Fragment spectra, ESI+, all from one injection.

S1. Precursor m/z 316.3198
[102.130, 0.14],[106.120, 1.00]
Tentative composition C19H42NO2+. A better scan would help confirm this. Much of the strong signal is not assigned to this ion. RT 683 s.

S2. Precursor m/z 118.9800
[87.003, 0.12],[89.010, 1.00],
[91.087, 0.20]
Likely inorganic or metal-containing ion. A better scan would help confirm this. RT 682 s.

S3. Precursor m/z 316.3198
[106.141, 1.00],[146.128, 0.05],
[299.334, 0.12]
Tentative composition C19H42NO2+. A better scan would help confirm this. Much of the strong signal is not assigned to this ion. RT 680 s.

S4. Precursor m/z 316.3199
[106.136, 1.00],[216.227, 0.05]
Tentative composition C19H42NO2+. A better scan would help confirm this. Much of the strong signal is not assigned to this ion. RT 681 s.

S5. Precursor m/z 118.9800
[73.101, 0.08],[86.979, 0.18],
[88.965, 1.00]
Likely inorganic or metal-containing ion. A better scan would help confirm this. RT 680 s.

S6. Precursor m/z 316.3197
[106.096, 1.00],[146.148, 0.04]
Tentative composition C19H42NO2+. A better scan would help confirm this. Much of the strong signal is not assigned to this ion. RT 675 s.

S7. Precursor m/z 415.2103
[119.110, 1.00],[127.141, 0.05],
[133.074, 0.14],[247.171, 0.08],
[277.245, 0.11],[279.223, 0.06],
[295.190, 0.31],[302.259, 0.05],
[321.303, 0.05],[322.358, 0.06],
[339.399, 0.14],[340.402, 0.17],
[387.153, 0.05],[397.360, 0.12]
Tentative composition C24H31O6+. A better scan would help confirm this. Much of the strong signal is not assigned to this ion. RT 686 s.

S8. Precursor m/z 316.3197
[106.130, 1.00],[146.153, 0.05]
Tentative composition C19H42NO2+. A better scan would help confirm this. Much of the strong signal is not assigned to this ion. RT 678 s.

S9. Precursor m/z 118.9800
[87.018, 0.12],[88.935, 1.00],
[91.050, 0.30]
Likely inorganic or metal-containing ion. A better scan would help confirm this. RT 683 s.

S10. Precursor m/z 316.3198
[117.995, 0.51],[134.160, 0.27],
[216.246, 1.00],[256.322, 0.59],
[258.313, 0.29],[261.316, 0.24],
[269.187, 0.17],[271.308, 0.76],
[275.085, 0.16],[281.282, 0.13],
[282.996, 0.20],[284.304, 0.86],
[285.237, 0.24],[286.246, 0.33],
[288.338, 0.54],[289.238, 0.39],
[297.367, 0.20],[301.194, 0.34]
Tentative composition C19H42NO2+. A better scan would help confirm this. Much of the strong signal is not assigned to this ion. RT 686 s.

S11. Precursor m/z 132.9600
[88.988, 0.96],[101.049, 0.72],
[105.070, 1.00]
Likely inorganic or metal-containing ion. A better scan would help confirm this. RT 673 s.

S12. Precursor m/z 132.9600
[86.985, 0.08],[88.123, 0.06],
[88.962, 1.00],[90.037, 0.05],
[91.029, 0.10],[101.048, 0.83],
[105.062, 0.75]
Likely inorganic or metal-containing ion. A better scan would help confirm this. RT 677 s.

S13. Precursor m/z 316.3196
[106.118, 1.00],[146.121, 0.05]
Tentative composition C19H42NO2+. A better scan would help confirm this. Much of the strong signal is not assigned to this ion. RT 674 s.

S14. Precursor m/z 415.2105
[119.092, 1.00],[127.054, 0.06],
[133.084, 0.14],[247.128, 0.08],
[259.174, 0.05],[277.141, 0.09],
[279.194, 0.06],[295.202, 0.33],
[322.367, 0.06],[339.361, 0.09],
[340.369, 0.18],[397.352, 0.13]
Tentative composition C24H31O6+. A better scan would help confirm this. RT 685 s.

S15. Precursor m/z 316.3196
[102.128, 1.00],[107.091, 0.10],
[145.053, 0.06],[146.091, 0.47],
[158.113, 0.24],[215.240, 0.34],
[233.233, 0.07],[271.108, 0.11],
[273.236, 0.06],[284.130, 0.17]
Tentative composition C19H42NO2+. A better scan would help confirm this. Much of the strong signal is not assigned to this ion. RT 680 s.

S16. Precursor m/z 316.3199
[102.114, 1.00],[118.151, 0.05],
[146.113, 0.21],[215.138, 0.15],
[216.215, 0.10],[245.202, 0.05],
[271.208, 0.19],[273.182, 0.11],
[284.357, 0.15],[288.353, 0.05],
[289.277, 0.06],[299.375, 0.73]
Tentative composition C19H42NO2+. A better scan would help confirm this. Much of the strong signal is not assigned to this ion. RT 685 s.

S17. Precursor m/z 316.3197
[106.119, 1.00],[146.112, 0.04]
Tentative composition C19H42NO2+. A better scan would help confirm this. Much of the strong signal is not assigned to this ion. RT 679 s.

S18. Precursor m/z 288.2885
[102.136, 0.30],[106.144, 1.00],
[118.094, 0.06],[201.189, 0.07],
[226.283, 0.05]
Tentative composition C17H38NO2+. A better scan would help confirm this. Much of the strong signal is not assigned to this ion. RT 674 s.

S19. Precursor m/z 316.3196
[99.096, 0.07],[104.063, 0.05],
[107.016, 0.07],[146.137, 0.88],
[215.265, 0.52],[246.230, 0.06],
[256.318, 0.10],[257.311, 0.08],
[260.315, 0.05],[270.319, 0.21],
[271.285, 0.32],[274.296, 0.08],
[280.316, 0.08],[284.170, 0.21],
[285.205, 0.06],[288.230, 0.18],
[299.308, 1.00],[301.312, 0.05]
Tentative composition C19H42NO2+. A better scan would help confirm this. Much of the strong signal is not assigned to this ion. RT 676 s.

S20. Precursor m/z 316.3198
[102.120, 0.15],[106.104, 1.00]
Tentative composition C19H42NO2+. A better scan would help confirm this. Much of the strong signal is not assigned to this ion. RT 684 s.

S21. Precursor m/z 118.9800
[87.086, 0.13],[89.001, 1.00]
Likely inorganic or metal-containing ion. A better scan would help confirm this. RT 684 s.

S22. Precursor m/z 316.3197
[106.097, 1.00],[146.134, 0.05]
Tentative composition C19H42NO2+. A better scan would help confirm this. Much of the strong signal is not assigned to this ion. RT 675 s.

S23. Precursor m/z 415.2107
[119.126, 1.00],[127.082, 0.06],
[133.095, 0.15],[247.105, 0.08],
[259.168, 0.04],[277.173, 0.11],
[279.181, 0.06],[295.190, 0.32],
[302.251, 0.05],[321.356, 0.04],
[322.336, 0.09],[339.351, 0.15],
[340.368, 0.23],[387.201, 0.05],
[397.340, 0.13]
Tentative composition C22H32NaO6+. A better scan would help confirm this. Much of the strong signal is not assigned to this ion. RT 683 s.

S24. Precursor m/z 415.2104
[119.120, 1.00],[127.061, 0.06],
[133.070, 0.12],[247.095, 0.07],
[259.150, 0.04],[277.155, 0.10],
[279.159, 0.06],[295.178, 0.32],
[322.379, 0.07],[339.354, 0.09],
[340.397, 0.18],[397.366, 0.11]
Tentative composition C24H31O6+. A better scan would help confirm this. Much of the strong signal is not assigned to this ion. RT 684 s.

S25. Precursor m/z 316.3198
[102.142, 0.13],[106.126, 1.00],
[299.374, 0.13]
Tentative composition C19H42NO2+. A better scan would help confirm this. Much of the strong signal is not assigned to this ion. RT 682 s.

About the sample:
Organism or sample type: Homo sapiens
MS platform: LTQ Orbitrap Velos (Thermo Scientific)
Run details: material: maternal plasma
Dataset: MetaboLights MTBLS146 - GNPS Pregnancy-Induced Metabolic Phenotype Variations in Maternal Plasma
Tags: Homo sapiens
